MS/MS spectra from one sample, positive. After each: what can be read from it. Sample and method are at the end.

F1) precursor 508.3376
508.338 37.0 precursor
380.706 8.2
343.701 8.2
301.189 8.2
299.160 16.1 C12H28O6P+
281.248 8.6 C18H33O2+
273.148 11.7
261.106 9.9
184.074 100.0 C5H15NO4P+
182.030 8.6
Result: Likely the lipid LPC 17:1 (C25H50NO7P, [M+H]+). RT = 442 s

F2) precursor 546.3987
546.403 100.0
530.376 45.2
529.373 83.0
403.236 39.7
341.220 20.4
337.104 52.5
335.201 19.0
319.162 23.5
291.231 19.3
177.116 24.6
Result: Ion formula probably C29H56NO8+. This spectrum alone may not be enough to confirm it. RT = 482 s

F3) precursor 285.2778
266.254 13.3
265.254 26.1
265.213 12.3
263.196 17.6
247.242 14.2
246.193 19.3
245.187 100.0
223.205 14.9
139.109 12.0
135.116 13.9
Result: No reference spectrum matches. No formula scored well. RT = 495 s

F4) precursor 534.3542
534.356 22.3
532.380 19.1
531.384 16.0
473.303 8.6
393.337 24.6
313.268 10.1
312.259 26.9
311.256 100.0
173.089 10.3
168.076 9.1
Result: Ion formula probably C27H53NO7P+. RT = 516 s

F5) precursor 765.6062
765.609 34.9 precursor
476.285 6.2
475.277 10.2
474.284 23.4
362.167 9.5
311.251 5.8
185.076 15.6
184.074 100.0 C5H15NO4P+
98.980 5.0
82.000 5.0
Result: C41H86N2O8P+; most likely C41H82NO8P as [M+NH4]+. No structure assigned. A better scan would help confirm this. RT = 527 s

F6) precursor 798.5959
798.593 16.0 precursor
796.609 21.9
794.581 11.0
778.530 8.2
744.519 7.3
549.481 8.3
544.328 8.1
483.359 9.8 C28H52O4P+
185.079 17.1
184.073 100.0 C5H15NO4P+
Result: Ion formula probably C45H85NO8P+. Class: Glycerophospholipids. RT = 585 s

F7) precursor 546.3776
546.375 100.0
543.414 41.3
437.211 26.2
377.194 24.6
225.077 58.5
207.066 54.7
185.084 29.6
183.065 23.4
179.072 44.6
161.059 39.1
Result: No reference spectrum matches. Tentative formulas, best first: C32H52NO6+ (76% of fragment height). RT = 604 s

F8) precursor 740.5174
740.519 23.8 precursor
713.507 21.4 C40H74O8P+ (loss of HCN)
685.483 18.2 C38H70O8P+ (loss of C3H5N)
597.529 15.2 C40H69O3+ (loss of CH6NO5P)
551.368 13.6 C28H56O8P+ (loss of C13H19N)
491.345 15.3
436.242 14.4
381.293 14.8
259.099 14.4 C15H15O4+
184.075 100.0
Result: Ion formula probably C41H75NO8P+. RT = 612 s

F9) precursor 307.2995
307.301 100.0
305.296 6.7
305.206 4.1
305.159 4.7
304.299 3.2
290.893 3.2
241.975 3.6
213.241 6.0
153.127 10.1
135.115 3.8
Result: Ion formula probably C21H39O+. RT = 635 s

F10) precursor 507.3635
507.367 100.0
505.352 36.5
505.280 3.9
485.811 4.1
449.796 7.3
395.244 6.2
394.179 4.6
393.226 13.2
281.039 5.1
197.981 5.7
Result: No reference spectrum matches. Tentative formulas, best first: C30H51O6+ (47% of fragment height). RT = 654 s

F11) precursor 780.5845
780.585 29.3 precursor
726.489 23.3
592.383 13.7
420.236 13.0
364.180 12.9
346.164 49.4
328.151 24.6 C12H27NO7P+
318.173 14.8 C18H24NO4+
300.159 27.6
184.074 100.0 C5H15NO4P+
Result: C45H83NO7P+; most likely C45H82NO7P as [M+H]+. No structure assigned. A better scan would help confirm this. RT = 660 s

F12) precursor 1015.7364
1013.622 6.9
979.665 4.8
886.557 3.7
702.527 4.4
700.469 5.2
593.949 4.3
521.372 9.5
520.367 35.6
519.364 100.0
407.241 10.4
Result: Ion formula probably C58H104NaO12+. RT = 666 s

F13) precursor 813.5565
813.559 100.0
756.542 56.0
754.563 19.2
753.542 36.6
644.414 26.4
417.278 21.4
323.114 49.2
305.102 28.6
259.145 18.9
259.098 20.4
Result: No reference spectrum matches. No formula scored well. Neutral losses: C2H4O2 to 753.542. RT = 678 s

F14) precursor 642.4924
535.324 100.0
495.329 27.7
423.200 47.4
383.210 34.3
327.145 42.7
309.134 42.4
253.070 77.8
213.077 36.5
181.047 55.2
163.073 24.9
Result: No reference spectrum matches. No formula scored well. RT = 695 s

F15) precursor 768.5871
768.591 29.2 precursor
766.559 12.0
765.567 15.1
765.530 8.7
765.486 9.7
764.546 13.8
764.479 8.2
366.708 8.1
338.730 8.3
184.074 100.0 C5H15NO4P+
Result: Ion formula probably C44H83NO7P+. RT = 697 s

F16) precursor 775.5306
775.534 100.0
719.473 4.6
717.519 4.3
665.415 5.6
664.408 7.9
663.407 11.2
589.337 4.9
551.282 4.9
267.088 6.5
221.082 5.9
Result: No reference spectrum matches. No formula scored well. Neutral losses: C4H8 to 719.473. RT = 725 s

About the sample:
Organism or sample type: Tunicata
Instrument: Bruker Maxis qTOF
Preparation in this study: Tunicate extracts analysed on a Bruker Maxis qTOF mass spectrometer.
Sample metadata: method: Bruker Maxis qTOF; setting: South Africa marine collection; material: tunicate extract
Project: South African Tunicate Collection
Repository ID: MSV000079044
